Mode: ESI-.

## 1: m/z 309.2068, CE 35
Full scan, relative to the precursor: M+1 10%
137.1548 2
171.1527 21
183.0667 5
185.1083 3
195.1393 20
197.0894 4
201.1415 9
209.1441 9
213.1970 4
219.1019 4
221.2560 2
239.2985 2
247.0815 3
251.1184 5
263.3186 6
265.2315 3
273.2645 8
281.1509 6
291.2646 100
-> Tentative composition C18H29O4-. Some main peaks are unassigned, so the spectrum may be mixed. Eluted at 74.6 min.

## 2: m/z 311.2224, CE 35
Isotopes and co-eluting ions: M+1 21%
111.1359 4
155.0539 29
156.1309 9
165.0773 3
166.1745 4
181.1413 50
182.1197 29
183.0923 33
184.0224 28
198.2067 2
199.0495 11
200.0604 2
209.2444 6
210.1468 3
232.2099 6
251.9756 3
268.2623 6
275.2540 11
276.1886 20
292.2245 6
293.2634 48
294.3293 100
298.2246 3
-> Tentative composition C18H31O4-. Some main peaks are unassigned, so the spectrum may be mixed. Eluted at 73.4 min.

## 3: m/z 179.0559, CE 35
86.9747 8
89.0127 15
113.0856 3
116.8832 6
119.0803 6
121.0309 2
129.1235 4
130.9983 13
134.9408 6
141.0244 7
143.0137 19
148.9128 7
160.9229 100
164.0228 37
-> Tentative composition C6H11O6-. A better scan would help confirm this. Some main peaks are unassigned, so the spectrum may be mixed. The spectrum may be mixed. Eluted at 74.1 min.

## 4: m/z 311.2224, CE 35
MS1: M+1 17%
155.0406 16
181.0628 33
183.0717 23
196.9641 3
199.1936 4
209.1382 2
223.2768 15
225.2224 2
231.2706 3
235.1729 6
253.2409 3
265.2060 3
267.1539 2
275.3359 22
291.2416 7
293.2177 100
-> C18H31O4-; most likely C18H32O4 as [M-H]-. No structure assigned. Some main peaks are unassigned, so the spectrum may be mixed. Eluted at 74.2 min.

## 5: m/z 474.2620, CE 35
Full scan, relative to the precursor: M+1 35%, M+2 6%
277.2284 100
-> Tentative composition C23H41NO7P-. A better scan would help confirm this. Eluted at 74.8 min.

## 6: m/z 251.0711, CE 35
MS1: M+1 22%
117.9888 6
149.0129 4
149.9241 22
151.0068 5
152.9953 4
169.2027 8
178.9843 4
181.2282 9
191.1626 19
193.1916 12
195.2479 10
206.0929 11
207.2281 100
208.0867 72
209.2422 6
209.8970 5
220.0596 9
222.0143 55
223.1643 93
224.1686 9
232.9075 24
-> Tentative composition C16H11O3-. A better scan would help confirm this. Eluted at 74.4 min.

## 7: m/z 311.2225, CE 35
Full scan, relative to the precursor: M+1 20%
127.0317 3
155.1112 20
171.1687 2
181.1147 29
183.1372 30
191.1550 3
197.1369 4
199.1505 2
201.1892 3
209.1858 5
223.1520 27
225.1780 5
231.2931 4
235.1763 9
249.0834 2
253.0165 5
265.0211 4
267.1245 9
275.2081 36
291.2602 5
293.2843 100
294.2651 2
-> Tentative composition C18H31O4-. Some main peaks are unassigned, so the spectrum may be mixed. Eluted at 74.2 min.

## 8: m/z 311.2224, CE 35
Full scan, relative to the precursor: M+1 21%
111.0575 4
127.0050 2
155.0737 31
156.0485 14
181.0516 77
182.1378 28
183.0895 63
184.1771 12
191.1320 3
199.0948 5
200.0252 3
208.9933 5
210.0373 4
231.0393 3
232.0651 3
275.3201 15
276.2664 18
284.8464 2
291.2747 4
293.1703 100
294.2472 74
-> Tentative composition C18H31O4-. Some main peaks are unassigned, so the spectrum may be mixed. Eluted at 73.4 min.

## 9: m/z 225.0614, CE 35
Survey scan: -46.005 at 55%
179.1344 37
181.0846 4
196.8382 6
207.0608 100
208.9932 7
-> Tentative composition C7H13O8-. Some main peaks are unassigned, so the spectrum may be mixed. Eluted at 73.4 min.

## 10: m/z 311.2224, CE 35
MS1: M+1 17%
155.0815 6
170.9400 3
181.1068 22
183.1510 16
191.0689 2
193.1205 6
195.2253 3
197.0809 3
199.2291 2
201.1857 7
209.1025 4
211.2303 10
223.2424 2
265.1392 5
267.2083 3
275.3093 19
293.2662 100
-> Tentative composition C18H31O4-. Some main peaks are unassigned, so the spectrum may be mixed. Eluted at 74.7 min.

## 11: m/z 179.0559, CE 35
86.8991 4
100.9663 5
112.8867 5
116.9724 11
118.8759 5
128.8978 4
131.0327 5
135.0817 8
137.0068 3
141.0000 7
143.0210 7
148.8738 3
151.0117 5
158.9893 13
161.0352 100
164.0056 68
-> Tentative composition C6H11O6-. A better scan would help confirm this. Some main peaks are unassigned, so the spectrum may be mixed. The spectrum may be mixed. Eluted at 74.2 min.

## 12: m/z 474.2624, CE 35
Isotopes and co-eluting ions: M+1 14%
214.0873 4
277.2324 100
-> Ion formula C23H41NO7P-; adduct and structure open. A better scan would help confirm this. Eluted at 74.0 min.

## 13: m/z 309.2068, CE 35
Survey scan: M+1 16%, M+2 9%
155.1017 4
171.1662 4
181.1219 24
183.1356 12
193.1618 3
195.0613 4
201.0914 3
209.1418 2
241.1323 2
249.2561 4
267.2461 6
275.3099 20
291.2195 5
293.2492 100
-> Tentative composition C18H29O4-. Some main peaks are unassigned, so the spectrum may be mixed. Eluted at 74.7 min.

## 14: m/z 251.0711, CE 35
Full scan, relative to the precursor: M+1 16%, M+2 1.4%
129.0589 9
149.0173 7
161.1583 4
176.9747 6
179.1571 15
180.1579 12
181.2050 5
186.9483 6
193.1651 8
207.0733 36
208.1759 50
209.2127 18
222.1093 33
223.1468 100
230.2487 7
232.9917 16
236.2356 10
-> Tentative composition C16H11O3-. A better scan would help confirm this. Eluted at 73.6 min.

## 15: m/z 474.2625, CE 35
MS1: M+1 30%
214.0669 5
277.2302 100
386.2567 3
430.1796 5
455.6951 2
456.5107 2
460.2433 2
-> Probably LPE 18:3, C23H42NO7P, as [M-H]-. A better scan would help confirm this. Eluted at 74.0 min.

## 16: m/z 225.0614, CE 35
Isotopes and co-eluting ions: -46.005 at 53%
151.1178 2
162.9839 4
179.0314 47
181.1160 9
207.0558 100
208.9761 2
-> Tentative composition C7H13O8-. Some main peaks are unassigned, so the spectrum may be mixed. Eluted at 73.5 min.

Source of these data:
Listed for the study as a whole: Petroselinum crispum, blank sample
Acquired on: LTQ-FT (Thermo Fisher Scientific)
This injection: cultivar: Paramount; organism: Petroselinum crispum; treatment: cultivation shelf grown
Title: LC-MS analysis of parsley
